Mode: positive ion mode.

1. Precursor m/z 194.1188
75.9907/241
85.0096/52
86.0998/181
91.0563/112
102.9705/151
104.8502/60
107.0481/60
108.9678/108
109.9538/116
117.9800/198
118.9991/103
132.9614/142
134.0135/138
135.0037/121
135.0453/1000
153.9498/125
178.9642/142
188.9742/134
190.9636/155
Best ion formula, uncertain: C11H16NO2+. A better scan would help confirm this. Some main peaks are unassigned, so the spectrum may be mixed. Eluted at 555 s.

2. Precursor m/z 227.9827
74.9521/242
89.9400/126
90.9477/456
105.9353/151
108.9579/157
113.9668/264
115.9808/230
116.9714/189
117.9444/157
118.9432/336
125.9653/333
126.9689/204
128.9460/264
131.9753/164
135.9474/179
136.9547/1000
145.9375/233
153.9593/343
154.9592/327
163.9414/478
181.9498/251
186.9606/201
Reads as inorganic or metal-containing ion. Eluted at 632 s.

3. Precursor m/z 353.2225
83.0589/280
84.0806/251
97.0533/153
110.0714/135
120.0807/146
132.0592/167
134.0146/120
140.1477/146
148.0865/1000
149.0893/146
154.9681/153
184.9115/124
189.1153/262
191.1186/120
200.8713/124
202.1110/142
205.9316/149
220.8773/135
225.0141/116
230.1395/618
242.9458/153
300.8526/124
Best ion formula, uncertain: C22H29N2O2+. Some main peaks are unassigned, so the spectrum may be mixed. Eluted at 536 s.

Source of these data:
Sample origin: Mus musculus
MS platform: maXis
Material: heart tissue
Health: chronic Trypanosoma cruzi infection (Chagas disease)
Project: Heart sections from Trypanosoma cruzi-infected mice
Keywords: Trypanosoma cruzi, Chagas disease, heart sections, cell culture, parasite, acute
